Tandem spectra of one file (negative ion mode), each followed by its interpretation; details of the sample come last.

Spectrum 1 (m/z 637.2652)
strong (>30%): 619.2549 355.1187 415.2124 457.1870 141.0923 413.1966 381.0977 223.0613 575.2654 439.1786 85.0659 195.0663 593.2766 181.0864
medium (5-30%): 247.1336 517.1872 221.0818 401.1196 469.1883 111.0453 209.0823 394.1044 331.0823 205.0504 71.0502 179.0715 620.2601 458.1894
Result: Mass differences fit H2O to 619.2549, CO2 to 593.2766. Main product ions: 619.2549 C35H39O10-, 415.2124 C24H31O6-, 355.1187 C20H19O6-. Best ion formula, uncertain: C35H41O11-. Estimated probability 0.63. Collision energy 27.5.

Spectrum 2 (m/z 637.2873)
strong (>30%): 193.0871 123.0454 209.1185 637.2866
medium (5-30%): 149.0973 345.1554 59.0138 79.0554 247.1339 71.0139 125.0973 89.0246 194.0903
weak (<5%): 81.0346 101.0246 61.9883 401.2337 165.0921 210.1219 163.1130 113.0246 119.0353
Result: Formula candidates: C32H45O13-, score 0.85. If right, neutral C32H46O13, [M-H]-. Assuming C32H45O13-: fragment formulas: 345.1554 C16H25O8-, 209.1185 C12H17O3-, 193.0871 C11H13O3-, 149.0973 C10H13O-, 123.0454 C7H7O2-, 59.0138 C2H3O2-. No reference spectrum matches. Collision energy 27.5.

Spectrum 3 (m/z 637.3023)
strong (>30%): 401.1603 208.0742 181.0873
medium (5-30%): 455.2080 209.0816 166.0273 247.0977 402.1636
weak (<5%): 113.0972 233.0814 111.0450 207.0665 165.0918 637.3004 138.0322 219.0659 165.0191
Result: Formula candidates: C36H45O10-, score 0.84. If right, neutral C36H46O10, [M-H]-. Assuming C36H45O10-: fragment formulas: 401.1603 C22H25O7-, 181.0873 C10H13O3-. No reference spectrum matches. Collision energy 27.5.

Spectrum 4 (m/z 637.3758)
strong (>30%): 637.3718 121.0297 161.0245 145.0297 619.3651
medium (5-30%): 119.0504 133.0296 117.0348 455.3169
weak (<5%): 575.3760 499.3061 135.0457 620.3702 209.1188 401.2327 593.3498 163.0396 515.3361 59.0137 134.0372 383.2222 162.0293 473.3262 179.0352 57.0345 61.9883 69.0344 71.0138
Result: Mass differences fit H2O to 619.3651. Main product ions: 619.3651 C38H51O7-, 161.0245 C9H5O3-, 145.0297 C9H5O2-, 121.0297 C7H5O2-. Best ion formula, uncertain: C38H53O8-. Estimated probability 0.84. Collision energy 27.5.

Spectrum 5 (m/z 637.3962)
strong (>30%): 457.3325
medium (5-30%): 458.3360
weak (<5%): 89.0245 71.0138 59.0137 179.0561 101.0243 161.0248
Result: Mass differences fit C6H12O6 to 457.3325. Fragments: 457.3325 C29H45O4-, 89.0245 C3H5O3-. Best ion formula, uncertain: C35H57O10-. Estimated probability 0.80. Collision energy 27.5.

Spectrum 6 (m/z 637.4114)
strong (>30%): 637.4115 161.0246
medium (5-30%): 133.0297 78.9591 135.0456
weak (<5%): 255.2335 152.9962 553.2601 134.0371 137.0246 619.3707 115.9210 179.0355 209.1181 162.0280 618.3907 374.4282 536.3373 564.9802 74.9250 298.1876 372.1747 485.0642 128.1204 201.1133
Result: Likely formula C39H58O7 ([M-H]-, ion C39H57O7-). Class: Prenol lipids. Estimated probability 0.72. Collision energy 27.5.

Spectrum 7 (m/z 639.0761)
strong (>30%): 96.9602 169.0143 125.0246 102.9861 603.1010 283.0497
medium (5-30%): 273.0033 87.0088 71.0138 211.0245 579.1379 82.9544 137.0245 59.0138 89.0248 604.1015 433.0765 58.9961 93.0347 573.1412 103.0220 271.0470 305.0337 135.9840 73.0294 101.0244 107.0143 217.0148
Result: Mass differences fit HCl to 603.1010. Fragments with one fitting formula: 125.0246 C6H5O3-, 87.0088 C3H3O3-, 71.0138 C3H3O2-. No confident formula. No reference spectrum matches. Collision energy 27.5.

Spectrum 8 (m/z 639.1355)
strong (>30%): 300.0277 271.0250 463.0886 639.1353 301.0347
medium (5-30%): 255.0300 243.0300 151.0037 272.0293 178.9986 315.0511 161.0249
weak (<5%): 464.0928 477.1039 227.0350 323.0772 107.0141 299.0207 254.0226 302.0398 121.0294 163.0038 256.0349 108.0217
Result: Fragments: 463.0886 C21H19O12-, 301.0347 C15H9O7-, 243.0300 C13H7O5-. Tentatively Quercetin-3-O-(6"-feruloyl)-.beta.-galactopyranoside, COc1cc(C=CC(=O)OCC2OC(Oc3c(-c4ccc(O)c(O)c4)oc4cc(O)cc(O)c4c3=O)C(O)C(O)C2O)ccc1O or a related isomer (C31H28O15, [M-H]-). Estimated probability 0.52. Collision energy 27.5.
Ranked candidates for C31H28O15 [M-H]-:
  Quercetin-3-O-(6"-feruloyl)-.beta.-galactopyranoside, COc1cc(C=CC(=O)OCC2OC(Oc3c(-c4ccc(O)c(O)c4)oc4cc(O)cc(O)c4c3=O)C(O)C(O)C2O)ccc1O: 0.38
  COc1ccc(C=CC(=O)OCC2OC(Oc3c(-c4ccc(O)c(O)c4)oc4cc(O)cc(O)c4c3=O)C(O)C(O)C2O)cc1O (in silico): 0.03
  other: 0.59

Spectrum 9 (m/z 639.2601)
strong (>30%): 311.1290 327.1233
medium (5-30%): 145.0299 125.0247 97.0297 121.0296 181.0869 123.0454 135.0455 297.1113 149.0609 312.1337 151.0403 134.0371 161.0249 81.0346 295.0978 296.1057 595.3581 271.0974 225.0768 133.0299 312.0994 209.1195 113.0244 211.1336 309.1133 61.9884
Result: Fragments: 327.1233 C19H19O5-, 311.1290 C19H19O4-, 145.0299 C9H5O2-. Best ion formula, uncertain: C38H39O9-. Estimated probability 0.57. Collision energy 27.5.

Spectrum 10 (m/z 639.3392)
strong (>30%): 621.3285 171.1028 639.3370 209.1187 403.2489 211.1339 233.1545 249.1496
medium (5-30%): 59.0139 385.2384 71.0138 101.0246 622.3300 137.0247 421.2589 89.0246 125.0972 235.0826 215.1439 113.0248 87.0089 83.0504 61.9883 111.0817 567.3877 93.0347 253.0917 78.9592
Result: Mass differences fit H2O to 621.3285. Fragments: 621.3285 C33H49O11-, 171.1028 C9H15O3-. Best ion formula, uncertain: C33H51O12-. Estimated probability 0.63. Collision energy 27.5.

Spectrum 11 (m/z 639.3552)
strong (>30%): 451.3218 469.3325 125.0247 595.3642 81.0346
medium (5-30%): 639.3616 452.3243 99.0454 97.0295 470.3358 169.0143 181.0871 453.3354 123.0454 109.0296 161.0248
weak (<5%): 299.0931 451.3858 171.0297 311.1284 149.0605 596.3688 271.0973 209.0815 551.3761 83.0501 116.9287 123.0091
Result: Fragments with one fitting formula: 125.0247 C6H5O3-, 99.0454 C5H7O2-, 81.0346 C5H5O-. No confident formula. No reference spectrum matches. Collision energy 27.5.

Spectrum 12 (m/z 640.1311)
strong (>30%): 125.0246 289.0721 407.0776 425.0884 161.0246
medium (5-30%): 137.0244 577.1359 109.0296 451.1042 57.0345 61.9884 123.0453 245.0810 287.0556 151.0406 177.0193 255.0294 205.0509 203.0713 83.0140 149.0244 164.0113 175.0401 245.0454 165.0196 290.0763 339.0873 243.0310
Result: Peaks explained: 425.0884 C22H17O9-, 407.0776 C22H15O8-, 289.0721 C15H13O6-, 161.0246 C9H5O3-, 137.0244 C7H5O3-, 125.0246 C6H5O3-. Best ion formula, uncertain: C30H26NO15-. Estimated probability 0.77. Collision energy 27.5.

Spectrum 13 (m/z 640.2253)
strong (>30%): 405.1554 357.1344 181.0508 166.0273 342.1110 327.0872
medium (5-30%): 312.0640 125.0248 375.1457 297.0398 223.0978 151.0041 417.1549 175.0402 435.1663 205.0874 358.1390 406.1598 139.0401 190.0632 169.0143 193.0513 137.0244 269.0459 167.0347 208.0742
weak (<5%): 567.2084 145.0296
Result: Formula candidates: C29H38NO15-, score 0.90. If right, neutral C29H39NO15, [M-H]-. Assuming C29H38NO15-: assigned ions: 405.1554 C21H25O8-, 375.1457 C20H23O7-, 357.1344 C20H21O6-, 327.0872 C18H15O6-, 181.0508 C9H9O4-, 125.0248 C6H5O3-. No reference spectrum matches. Collision energy 27.5.

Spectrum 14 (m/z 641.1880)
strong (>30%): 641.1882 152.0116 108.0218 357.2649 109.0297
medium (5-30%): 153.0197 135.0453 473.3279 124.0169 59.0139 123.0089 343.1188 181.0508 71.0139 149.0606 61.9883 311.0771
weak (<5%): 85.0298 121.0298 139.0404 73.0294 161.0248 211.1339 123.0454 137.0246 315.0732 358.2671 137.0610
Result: Assigned ions: 343.1188 C19H19O6-, 181.0508 C9H9O4-, 153.0197 C7H5O4-, 135.0453 C8H7O2-, 109.0297 C6H5O2-, 59.0139 C2H3O2-. Likely formula C32H34O14 ([M-H]-, ion C32H33O14-). Estimated probability 0.87. Collision energy 27.5.

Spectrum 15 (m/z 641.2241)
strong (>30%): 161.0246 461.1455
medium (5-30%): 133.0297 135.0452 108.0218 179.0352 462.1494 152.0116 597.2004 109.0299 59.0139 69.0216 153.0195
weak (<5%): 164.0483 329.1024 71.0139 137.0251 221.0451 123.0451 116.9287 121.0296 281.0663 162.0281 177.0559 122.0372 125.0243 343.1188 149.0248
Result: Peaks explained: 597.2004 C31H33O12-, 461.1455 C23H25O10-, 179.0352 C9H7O4-, 161.0246 C9H5O3-, 135.0452 C8H7O2-, 133.0297 C8H5O2-. Best ion formula, uncertain: C33H37O13-. Estimated probability 0.63. Collision energy 27.5.

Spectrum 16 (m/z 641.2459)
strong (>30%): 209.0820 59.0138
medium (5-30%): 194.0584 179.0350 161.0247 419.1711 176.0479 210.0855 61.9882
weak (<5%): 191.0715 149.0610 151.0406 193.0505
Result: Main product ions: 209.0820 C11H13O4-, 179.0350 C9H7O4-, 161.0247 C9H5O3-, 59.0138 C2H3O2-. Likely formula C28H38O13 ([M+CH3COO]-, ion C30H41O15-). Estimated probability 0.86. Collision energy 27.5.
Ranked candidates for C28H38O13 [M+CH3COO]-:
  COc1cc(C=CCO)cc(OC)c1OC(C)C(O)c1cc(OC)c(OC2OC(CO)C(O)C(O)C2O)c(OC)c1: 0.22
  COc1cc(C=CCO)cc(OC)c1OC(CO)Cc1cc(OC)c(OC2OC(CO)C(O)C(O)C2O)c(OC)c1 (in silico): 0.09
  other: 0.69

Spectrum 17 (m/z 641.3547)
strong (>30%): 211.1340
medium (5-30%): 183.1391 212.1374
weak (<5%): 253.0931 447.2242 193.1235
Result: Formula candidates: C33H53O12-, score 0.90. If right, neutral C33H54O12, [M-H]-. Assuming C33H53O12-: assigned ions: 447.2242 C21H35O10-, 253.0931 C9H17O8-, 211.1340 C12H19O3-, 183.1391 C11H19O2-. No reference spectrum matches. Collision energy 27.5.

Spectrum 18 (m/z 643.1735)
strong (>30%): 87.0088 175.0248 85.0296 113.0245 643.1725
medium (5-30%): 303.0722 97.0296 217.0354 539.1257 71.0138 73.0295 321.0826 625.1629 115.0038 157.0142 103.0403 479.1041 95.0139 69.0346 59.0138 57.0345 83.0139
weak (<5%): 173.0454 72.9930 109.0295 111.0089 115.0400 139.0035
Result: Mass differences fit H2O to 625.1629. Main product ions: 175.0248 C6H7O6-, 87.0088 C3H3O3-. Tentatively CC1OC(O)C(OC2OC(C(=O)O)C(OC3OC(C)C(O)C(O)C3OC3OC(C(=O)O)=CC(O)C3O)C(O)C2O)C(O)C1O or a related isomer (C24H36O20, [M-H]-). Class: Organooxygen compounds. Estimated probability 0.52. Collision energy 27.5.
Ranked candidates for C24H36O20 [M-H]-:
  CC1OC(O)C(OC2OC(C(=O)O)C(OC3OC(C)C(O)C(O)C3OC3OC(C(=O)O)=CC(O)C3O)C(O)C2O)C(O)C1O: 0.34
  other: 0.66

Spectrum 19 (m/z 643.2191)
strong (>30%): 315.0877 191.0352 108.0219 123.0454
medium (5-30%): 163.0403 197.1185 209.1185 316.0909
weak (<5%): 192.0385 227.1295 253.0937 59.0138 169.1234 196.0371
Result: Formula candidates: C36H35O11-, score 0.79. If right, neutral C36H36O11, [M-H]-. Assuming C36H35O11-: fragments: 315.0877 C17H15O6-, 191.0352 C10H7O4-, 123.0454 C7H7O2-. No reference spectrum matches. Collision energy 27.5.

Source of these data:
Study organism: Callistemon rigidus
Instrument: Q Exactive
Dataset: Reference metabolome of Callistemon rigidus, several tissues, redundant spectra removed
